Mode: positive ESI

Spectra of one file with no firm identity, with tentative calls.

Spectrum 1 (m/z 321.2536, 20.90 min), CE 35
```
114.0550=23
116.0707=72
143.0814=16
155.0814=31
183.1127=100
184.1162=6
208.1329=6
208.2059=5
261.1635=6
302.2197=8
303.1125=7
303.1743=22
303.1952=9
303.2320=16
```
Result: Best ion formula, uncertain: C19H33N2O2+. Confidence 0.58.
Annotated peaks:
- m/z 114.0550 C5H8NO2+
- m/z 116.0707 C5H10NO2+
- m/z 143.0814 C6H11N2O2+
- m/z 155.0814 C7H11N2O2+
- m/z 183.1127 C9H15N2O2+
- m/z 208.1329 C12H18NO2+
- m/z 208.2059 C14H26N+

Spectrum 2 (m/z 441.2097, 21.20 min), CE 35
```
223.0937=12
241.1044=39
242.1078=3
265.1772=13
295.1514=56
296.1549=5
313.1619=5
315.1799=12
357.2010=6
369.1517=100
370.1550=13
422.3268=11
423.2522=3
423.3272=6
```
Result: Tentatively (AA-BD)2 linear, O=C(O)CCCCC(=O)OCCCCOC(=O)CCCCC(=O)OCCCCO or a related isomer (C20H34O9, [M+Na]+). Confidence 0.62.
Ranked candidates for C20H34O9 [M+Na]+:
- (AA-BD)2 linear, O=C(O)CCCCC(=O)OCCCCOC(=O)CCCCC(=O)OCCCCO: 39%
- not listed: 61%
Annotated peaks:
- m/z 223.0937 C10H16NaO4+
- m/z 241.1044 C10H18NaO5+
- m/z 265.1772 C14H26NaO3+
- m/z 295.1514 C14H24NaO5+
- m/z 313.1619 C14H26NaO6+
- m/z 315.1799 C16H27O6+
- m/z 369.1517 C16H26NaO8+ loss of C4H8O

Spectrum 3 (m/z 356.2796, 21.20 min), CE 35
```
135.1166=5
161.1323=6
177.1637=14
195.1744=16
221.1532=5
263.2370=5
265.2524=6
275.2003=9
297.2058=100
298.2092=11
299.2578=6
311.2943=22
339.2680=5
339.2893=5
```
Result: Best ion formula, uncertain: C20H38NO4+. Confidence 0.81.
Annotated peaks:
- m/z 135.1166 C10H15+
- m/z 161.1323 C12H17+
- m/z 177.1637 C13H21+
- m/z 195.1744 C13H23O+
- m/z 263.2370 C18H31O+ loss of C2H7NO3
- m/z 265.2524 C18H33O+ loss of C2H5NO3
- m/z 275.2003 C18H27O2+ loss of C2H11NO2
- m/z 297.2058 C17H29O4+ loss of C3H9N
- m/z 299.2578 C18H35O3+ loss of C2H3NO
